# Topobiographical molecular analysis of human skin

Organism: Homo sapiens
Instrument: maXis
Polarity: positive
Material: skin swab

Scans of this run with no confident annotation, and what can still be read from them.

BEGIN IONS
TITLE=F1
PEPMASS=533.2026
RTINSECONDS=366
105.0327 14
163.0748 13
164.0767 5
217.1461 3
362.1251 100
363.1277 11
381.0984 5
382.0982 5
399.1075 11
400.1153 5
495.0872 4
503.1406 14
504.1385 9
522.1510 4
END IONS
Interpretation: Tentatively C#CCN(Cc1cc2c(=O)[nH]c(C)nc2cc1C)c1ccc(C(=O)NC(CCc2nn[nH]n2)C(=O)O)c(F)c1 (C26H25FN8O4, [M+H]+). This scan alone may not settle the call.
Candidates for C26H25FN8O4 [M+H]+, with the chance of each: C#CCN(Cc1cc2c(=O)[nH]c(C)nc2cc1C)c1ccc(C(=O)NC(CCc2nn[nH]n2)C(=O)O)c(F)c1 (0.68) | none of these (0.32)

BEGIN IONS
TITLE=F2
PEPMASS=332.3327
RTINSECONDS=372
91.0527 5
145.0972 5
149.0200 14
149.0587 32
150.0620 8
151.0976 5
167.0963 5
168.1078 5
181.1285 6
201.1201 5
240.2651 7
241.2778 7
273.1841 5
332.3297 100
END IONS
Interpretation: Ion formula probably C23H42N+.

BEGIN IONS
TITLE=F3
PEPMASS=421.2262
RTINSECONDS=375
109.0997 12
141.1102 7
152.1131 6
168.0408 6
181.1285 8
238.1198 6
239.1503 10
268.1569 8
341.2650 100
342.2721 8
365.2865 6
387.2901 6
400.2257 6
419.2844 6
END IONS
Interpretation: Ion C18H38NaO7S+, likely [M+Na]+ of C18H38O7S; structure open. This scan alone may not settle the call.
Candidates for C18H38O7S [M+Na]+, with the chance of each: 2-[2-(2-dodecoxyethoxy)ethoxy]ethyl hydrogen sulfate, CCCCCCCCCCCCOCCOCCOCCOS(=O)(=O)O (0.33) | none of these (0.67)
Peak assignments: 239.1503 C10H23O6+ | 341.2650 C18H38NaO4+ (loss of SO3)

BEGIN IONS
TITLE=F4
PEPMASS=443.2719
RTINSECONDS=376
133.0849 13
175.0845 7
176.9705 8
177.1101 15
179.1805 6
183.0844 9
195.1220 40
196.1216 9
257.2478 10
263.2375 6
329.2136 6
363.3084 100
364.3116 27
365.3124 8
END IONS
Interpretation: [M+H]+ of C20H42O8S; a weak lead is CCCCCCCCCCCCOCCOCCOCCOCCOS(=O)(=O)O or something close to it.
Candidates for C20H42O8S [M+H]+, with the chance of each: CCCCCCCCCCCCOCCOCCOCCOCCOS(=O)(=O)O (0.54) | none of these (0.46)
Peak assignments: 133.0849 C6H13O3+ | 176.9705 CH5O8S+ | 177.1101 C8H17O4+ | 179.1805 C13H23+ | 195.1220 C8H19O5+ | 257.2478 C16H33O2+ | 263.2375 C18H31O+ | 329.2136 C18H33O3S+ | 363.3084 C20H43O5+ (loss of SO3)

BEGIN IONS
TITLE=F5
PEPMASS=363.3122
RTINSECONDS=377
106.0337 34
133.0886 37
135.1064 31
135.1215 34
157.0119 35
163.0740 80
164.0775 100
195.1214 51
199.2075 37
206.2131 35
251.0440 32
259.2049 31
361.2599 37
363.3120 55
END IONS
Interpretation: Ion formula probably C20H43O5+. This scan alone may not settle the call. Some main peaks are unassigned, so the spectrum may be mixed.

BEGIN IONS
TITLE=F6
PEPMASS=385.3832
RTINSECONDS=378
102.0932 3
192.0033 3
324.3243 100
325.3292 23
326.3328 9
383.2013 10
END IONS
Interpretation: Ion C23H49N2O2+, likely [M+H]+ of C23H48N2O2; structure open.
Candidates for C23H48N2O2 [M+H]+, with the chance of each: N,N-dimethyl-3-(octadecanoylamino)propan-1-amine oxide, CCCCCCCCCCCCCCCCCC(=O)NCCC[N+](C)(C)[O-] (0.20) | none of these (0.80)
Peak assignments: 324.3243 C21H42NO+ (loss of C2H7NO)

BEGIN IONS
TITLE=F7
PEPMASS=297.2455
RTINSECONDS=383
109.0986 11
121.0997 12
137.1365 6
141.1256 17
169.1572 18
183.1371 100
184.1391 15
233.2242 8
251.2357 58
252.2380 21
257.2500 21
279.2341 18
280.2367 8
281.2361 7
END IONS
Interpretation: Ion C18H33O3+, likely [M+H]+ of C18H32O3; structure open.
Peak assignments: 121.0997 C9H13+ | 141.1256 C9H17O+ | 169.1572 C11H21O+ | 183.1371 C11H19O2+ | 233.2242 C17H29+ (loss of CH2O2 + H2O) | 251.2357 C17H31O+ (loss of CH2O2)

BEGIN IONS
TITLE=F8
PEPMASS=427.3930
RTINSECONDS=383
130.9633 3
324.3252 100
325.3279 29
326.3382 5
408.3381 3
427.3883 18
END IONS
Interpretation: [M+H]+ of C25H50N2O3; a weak lead is carboxymethyl-dimethyl-[3-(octadecanoylamino)propyl]azanium, CCCCCCCCCCCCCCCCCC(=O)NCCC[N+](C)(C)CC(=O)[O-] or something close to it.
Candidates for C25H50N2O3 [M+H]+, with the chance of each: carboxymethyl-dimethyl-[3-(octadecanoylamino)propyl]azanium, CCCCCCCCCCCCCCCCCC(=O)NCCC[N+](C)(C)CC(=O)[O-] (0.58) | none of these (0.42)
Peak assignments: 324.3252 C21H42NO+ | 326.3382 C21H44NO+ | 427.3883 C25H51N2O3+ precursor

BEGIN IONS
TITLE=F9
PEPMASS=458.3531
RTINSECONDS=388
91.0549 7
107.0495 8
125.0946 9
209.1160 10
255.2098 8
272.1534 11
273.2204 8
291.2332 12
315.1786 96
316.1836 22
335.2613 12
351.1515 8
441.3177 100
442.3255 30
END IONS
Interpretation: [M+NH4]+ of C25H44O6; a weak lead is CCCCCCC(C)(C)c1ccc(OCCOCCOCCOCCOCCO)cc1 or something close to it. Class: Benzene and substituted derivatives.
Candidates for C25H44O6 [M+NH4]+, with the chance of each: CCCCCCC(C)(C)c1ccc(OCCOCCOCCOCCOCCO)cc1 (0.42) | CCCCCCCCCc1ccc(OCCOCCOCCOCCOCCO)cc1 (0.06) | CCCCCC(C)(CC)c1ccc(OCCOCCOCCOCCOCCO)cc1 (0.04) | none of these (0.48)
Peak assignments: 91.0549 C7H7+ | 107.0495 C7H7O+ | 125.0946 C8H13O+ | 209.1160 C12H17O3+ | 315.1786 C16H27O6+ | 441.3177 C25H45O6+ (loss of NH3)

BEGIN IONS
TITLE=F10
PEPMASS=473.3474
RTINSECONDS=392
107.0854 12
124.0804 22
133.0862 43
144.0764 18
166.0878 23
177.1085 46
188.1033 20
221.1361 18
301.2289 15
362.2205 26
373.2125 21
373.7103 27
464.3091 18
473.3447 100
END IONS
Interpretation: Ion formula probably C26H49O7+. This scan alone may not settle the call. Some main peaks are unassigned, so the spectrum may be mixed.

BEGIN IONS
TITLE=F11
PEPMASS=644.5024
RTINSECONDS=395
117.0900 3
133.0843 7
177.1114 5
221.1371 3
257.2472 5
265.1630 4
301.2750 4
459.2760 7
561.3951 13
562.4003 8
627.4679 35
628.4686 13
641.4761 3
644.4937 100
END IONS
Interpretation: [M+NH4]+ of C32H66O11; a weak lead is CCCCCCCCCCCCOCCOCCOCCOCCOCCOCCOCCOCCOCCOCCO or something close to it.
Candidates for C32H66O11 [M+NH4]+, with the chance of each: CCCCCCCCCCCCOCCOCCOCCOCCOCCOCCOCCOCCOCCOCCO (0.35) | CCCCCCCCCCCCC(O)COCCOCCOCCOCCOCCOCCOCCOCCOCCO (0.04) | none of these (0.61)
Peak assignments: 117.0900 C6H13O2+ | 133.0843 C6H13O3+ | 177.1114 C8H17O4+ | 221.1371 C10H21O5+ | 257.2472 C16H33O2+ | 265.1630 C12H25O6+ | 459.2760 C20H43O11+ | 627.4679 C32H67O11+ (loss of NH3) | 644.4937 C32H70NO11+ precursor

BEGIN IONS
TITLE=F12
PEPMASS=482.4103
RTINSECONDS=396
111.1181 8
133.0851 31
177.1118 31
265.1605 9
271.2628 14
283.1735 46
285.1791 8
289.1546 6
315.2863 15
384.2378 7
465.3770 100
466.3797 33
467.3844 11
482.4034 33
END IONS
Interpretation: Ion C25H56NO7+, likely [M+NH4]+ of C25H52O7; structure open. Class: Organooxygen compounds.
Candidates for C25H52O7 [M+NH4]+, with the chance of each: CCCCCCCCCCCCCOCCOCCOCCOCCOCCOCCO (0.33) | CC(C)CCCCCCCCCCOCCOCCOCCOCCOCCOCCO (0.15) | none of these (0.52)
Peak assignments: 111.1181 C8H15+ | 265.1605 C12H25O6+ | 283.1735 C12H27O7+ | 465.3770 C25H53O7+ (loss of NH3) | 482.4034 C25H56NO7+ precursor

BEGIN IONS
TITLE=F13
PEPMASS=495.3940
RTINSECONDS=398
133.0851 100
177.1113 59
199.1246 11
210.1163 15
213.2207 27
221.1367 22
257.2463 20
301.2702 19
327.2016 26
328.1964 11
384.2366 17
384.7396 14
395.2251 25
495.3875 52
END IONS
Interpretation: Ion formula probably C26H55O8+.
Candidates for C26H54O8 [M+H]+, with the chance of each: Dodecylheptaglycol, CCCCCCCCCCCCOCCOCCOCCOCCOCCOCCOCCO (0.19) | none of these (0.81)
Peak assignments: 133.0851 C6H13O3+ | 177.1113 C8H17O4+ | 213.2207 C14H29O+ | 221.1367 C10H21O5+ | 257.2463 C16H33O2+ | 301.2702 C18H37O3+ | 327.2016 C14H31O8+ | 495.3875 C26H55O8+ precursor

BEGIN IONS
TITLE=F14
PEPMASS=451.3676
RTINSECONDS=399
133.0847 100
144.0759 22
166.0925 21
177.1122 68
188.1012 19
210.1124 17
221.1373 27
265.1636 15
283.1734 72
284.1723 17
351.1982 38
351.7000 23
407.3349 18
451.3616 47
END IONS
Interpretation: Ion C24H51O7+, likely [M+H]+ of C24H50O7; structure open. Class: Organooxygen compounds.
Candidates for C24H50O7 [M+H]+, with the chance of each: Hexaethylene glycol monododecyl ether, CCCCCCCCCCCCOCCOCCOCCOCCOCCOCCO (0.31) | none of these (0.69)
Peak assignments: 265.1636 C12H25O6+ | 283.1734 C12H27O7+ | 407.3349 C22H47O6+ (loss of C2H4O) | 451.3616 C24H51O7+ precursor

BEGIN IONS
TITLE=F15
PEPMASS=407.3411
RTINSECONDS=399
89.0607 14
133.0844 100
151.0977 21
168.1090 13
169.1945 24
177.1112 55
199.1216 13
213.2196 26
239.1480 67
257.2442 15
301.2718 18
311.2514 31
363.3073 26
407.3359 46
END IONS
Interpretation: [M+H]+ of C22H46O6; a weak lead is Laureth-5, CCCCCCCCCCCCOCCOCCOCCOCCOCCO or something close to it.
Candidates for C22H46O6 [M+H]+, with the chance of each: Laureth-5, CCCCCCCCCCCCOCCOCCOCCOCCOCCO (0.41) | none of these (0.59)
Peak assignments: 169.1945 C12H25+ | 213.2196 C14H29O+ | 239.1480 C10H23O6+ | 257.2442 C16H33O2+ | 301.2718 C18H37O3+ | 363.3073 C20H43O5+ (loss of C2H4O) | 407.3359 C22H47O6+ precursor

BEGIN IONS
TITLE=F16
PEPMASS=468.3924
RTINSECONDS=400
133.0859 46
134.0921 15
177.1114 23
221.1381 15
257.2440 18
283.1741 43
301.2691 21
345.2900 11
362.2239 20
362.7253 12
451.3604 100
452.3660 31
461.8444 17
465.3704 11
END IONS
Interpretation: Ion formula probably C24H54NO7+. This scan alone may not settle the call.
Candidates for C24H50O7 [M+NH4]+, with the chance of each: Hexaethylene glycol monododecyl ether, CCCCCCCCCCCCOCCOCCOCCOCCOCCOCCO (0.29) | CC(C)CC(C)CC(OCCOCCOCCOCCOCCOCCO)C(C)(C)C (0.03) | none of these (0.68)
Peak assignments: 257.2440 C16H33O2+ | 283.1741 C12H27O7+ | 451.3604 C24H51O7+ (loss of NH3)

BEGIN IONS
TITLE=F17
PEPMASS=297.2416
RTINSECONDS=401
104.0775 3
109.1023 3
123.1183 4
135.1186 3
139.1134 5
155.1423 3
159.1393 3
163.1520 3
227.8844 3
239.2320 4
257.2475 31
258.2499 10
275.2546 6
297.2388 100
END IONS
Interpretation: Ion formula probably C18H33O3+. This scan alone may not settle the call.
Peak assignments: 109.1023 C8H13+ | 155.1423 C10H19O+ | 297.2388 C18H33O3+ precursor

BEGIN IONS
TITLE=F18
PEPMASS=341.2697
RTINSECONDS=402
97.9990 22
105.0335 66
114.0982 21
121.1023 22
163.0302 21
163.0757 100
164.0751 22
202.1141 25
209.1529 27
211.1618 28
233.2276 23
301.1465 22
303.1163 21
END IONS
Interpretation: Ion formula probably C20H37O4+. This ion alone may not settle the call.
Peak assignments: 105.0335 C7H5O+ | 121.1023 C9H13+ | 163.0757 C10H11O2+ | 209.1529 C13H21O2+ | 233.2276 C17H29+

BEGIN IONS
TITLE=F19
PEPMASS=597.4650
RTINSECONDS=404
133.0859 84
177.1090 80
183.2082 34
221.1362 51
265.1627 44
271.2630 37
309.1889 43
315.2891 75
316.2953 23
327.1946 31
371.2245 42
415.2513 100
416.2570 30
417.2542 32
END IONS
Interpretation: Ion C31H65O10+, likely [M+H]+ of C31H64O10; structure open.
Candidates for C31H64O10 [M+H]+, with the chance of each: CCCCCCCCCCCCCOCCOCCOCCOCCOCCOCCOCCOCCOCCO (0.17) | CC(C)CCCCCCCCCCOCCOCCOCCOCCOCCOCCOCCOCCOCCO (0.05) | CCCCCCCCCCC(C)COCCOCCOCCOCCOCCOCCOCCOCCOCCO (0.03) | none of these (0.75)
Peak assignments: 133.0859 C6H13O3+ | 183.2082 C13H27+ | 221.1362 C10H21O5+ | 265.1627 C12H25O6+ | 271.2630 C17H35O2+ | 309.1889 C14H29O7+ | 315.2891 C19H39O3+ | 371.2245 C16H35O9+ | 415.2513 C18H39O10+

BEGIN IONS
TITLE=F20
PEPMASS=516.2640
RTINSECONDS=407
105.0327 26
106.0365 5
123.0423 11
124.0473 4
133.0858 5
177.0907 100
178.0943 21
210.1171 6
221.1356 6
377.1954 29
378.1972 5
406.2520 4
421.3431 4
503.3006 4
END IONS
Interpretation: Ion C28H38NO8+, likely [M+NH4]+ of C28H34O8; structure open. This scan alone may not settle the call.
Peak assignments: 105.0327 C7H5O+ | 123.0423 C7H7O2+ | 177.0907 C11H13O2+ | 377.1954 C21H29O6+

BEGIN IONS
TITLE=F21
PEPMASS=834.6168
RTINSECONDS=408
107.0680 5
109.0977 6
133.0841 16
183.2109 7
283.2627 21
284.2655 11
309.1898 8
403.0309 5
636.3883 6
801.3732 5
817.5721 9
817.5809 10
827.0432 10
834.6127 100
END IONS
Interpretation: Ion formula probably C41H88NO15+. This scan alone may not settle the call.

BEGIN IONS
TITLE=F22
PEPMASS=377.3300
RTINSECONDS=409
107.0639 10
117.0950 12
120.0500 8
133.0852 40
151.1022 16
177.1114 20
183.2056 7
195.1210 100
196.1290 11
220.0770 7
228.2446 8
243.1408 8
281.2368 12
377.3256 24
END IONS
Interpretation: Ion formula probably C21H45O5+.
Candidates for C21H44O5 [M+H]+, with the chance of each: 2-[2-[2-(2-tridecoxyethoxy)ethoxy]ethoxy]ethanol, CCCCCCCCCCCCCOCCOCCOCCOCCO (0.35) | none of these (0.65)
Peak assignments: 195.1210 C8H19O5+ | 377.3256 C21H45O5+ precursor

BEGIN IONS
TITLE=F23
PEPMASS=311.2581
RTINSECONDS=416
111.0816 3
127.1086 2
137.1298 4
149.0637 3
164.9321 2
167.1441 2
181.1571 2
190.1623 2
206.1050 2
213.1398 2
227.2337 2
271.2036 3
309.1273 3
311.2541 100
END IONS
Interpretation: Ion formula probably C19H35O3+. This scan alone may not settle the call.

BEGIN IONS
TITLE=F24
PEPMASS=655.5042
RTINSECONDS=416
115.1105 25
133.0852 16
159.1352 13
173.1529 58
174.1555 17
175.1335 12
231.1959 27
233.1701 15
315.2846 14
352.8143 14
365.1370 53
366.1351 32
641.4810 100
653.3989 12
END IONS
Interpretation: Ion C34H71O11+, likely [M+H]+ of C34H70O11; structure open. This scan alone may not settle the call.
Candidates for C34H70O11 [M+H]+, with the chance of each: CCCCOC(C)COC(C)COC(C)COC(C)COC(C)COC(C)COC(C)COC(C)COC(C)COC(C)CO (0.19) | CCCCOCC(C)OCC(C)OCC(C)OCC(C)OCC(C)OCC(C)OCC(C)OCC(C)OCC(C)OCC(C)O (in silico) (0.05) | none of these (0.76)
Peak assignments: 115.1105 C7H15O+ | 133.0852 C6H13O3+ | 159.1352 C9H19O2+ | 173.1529 C10H21O2+ | 175.1335 C9H19O3+ | 231.1959 C13H27O3+ | 315.2846 C19H39O3+ | 641.4810 C33H69O11+ (loss of CH2)

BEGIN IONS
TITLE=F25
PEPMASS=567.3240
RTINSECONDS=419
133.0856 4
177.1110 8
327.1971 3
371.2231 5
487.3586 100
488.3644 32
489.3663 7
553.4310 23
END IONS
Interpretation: [M+Na]+ of C25H52O10S; a weak lead is CCCCCCCCCCCCCOCCOCCOCCOCCOCCOCCOS(=O)(=O)O or something close to it. Class: Organic sulfuric acids and derivatives.
Candidates for C25H52O10S [M+Na]+, with the chance of each: CCCCCCCCCCCCCOCCOCCOCCOCCOCCOCCOS(=O)(=O)O (0.62) | none of these (0.38)
Peak assignments: 133.0856 C6H13O3+ | 177.1110 C8H17O4+ | 487.3586 C25H52NaO7+ (loss of SO3)

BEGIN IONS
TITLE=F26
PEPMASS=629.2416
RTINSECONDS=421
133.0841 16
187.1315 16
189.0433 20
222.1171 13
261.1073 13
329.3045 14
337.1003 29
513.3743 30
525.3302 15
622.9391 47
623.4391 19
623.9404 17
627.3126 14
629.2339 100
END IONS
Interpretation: Ion formula probably C36H37O10+. This ion alone may not settle the call. Some main peaks are unassigned, so the spectrum may be mixed.

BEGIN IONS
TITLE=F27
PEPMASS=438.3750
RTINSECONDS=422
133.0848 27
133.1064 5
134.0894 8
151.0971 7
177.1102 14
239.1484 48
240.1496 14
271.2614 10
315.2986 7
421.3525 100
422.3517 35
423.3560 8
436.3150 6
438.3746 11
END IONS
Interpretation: Ion formula probably C23H52NO6+.
Candidates for C23H48O6 [M+NH4]+, with the chance of each: 2-[2-[2-[2-(2-tridecoxyethoxy)ethoxy]ethoxy]ethoxy]ethanol, CCCCCCCCCCCCCOCCOCCOCCOCCOCCO (0.22) | none of these (0.78)
Peak assignments: 151.0971 C6H15O4+ | 239.1484 C10H23O6+ | 421.3525 C23H49O6+ (loss of NH3) | 438.3746 C23H52NO6+ precursor

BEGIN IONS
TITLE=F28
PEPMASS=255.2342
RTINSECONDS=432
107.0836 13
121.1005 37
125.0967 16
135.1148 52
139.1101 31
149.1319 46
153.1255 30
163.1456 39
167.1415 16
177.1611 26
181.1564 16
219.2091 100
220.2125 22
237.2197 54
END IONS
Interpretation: Ion formula probably C16H31O2+.
Peak assignments: 107.0836 C8H11+ | 121.1005 C9H13+ | 125.0967 C8H13O+ | 135.1148 C10H15+ | 139.1101 C9H15O+ | 153.1255 C10H17O+ | 167.1415 C11H19O+ (loss of C5H12O) | 177.1611 C13H21+ (loss of C3H10O2) | 181.1564 C12H21O+ (loss of C4H10O) | 219.2091 C16H27+ (loss of 2 H2O) | 237.2197 C16H29O+ (loss of H2O)

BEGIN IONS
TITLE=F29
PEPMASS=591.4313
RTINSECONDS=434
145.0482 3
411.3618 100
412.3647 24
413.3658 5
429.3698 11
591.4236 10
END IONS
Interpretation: Ion C35H59O7+, likely [M+H]+ of C35H58O7; structure open.
Candidates for C35H58O7 [M+H]+, with the chance of each: CCC(CCC(C)C1CCC2C3C(=O)C=C4CC(OC5OC(CO)C(O)C(O)C5O)CCC4(C)C3CCC12C)C(C)C (0.45) | none of these (0.55)
Peak assignments: 411.3618 C29H47O+ | 429.3698 C29H49O2+ | 591.4236 C35H59O7+ precursor
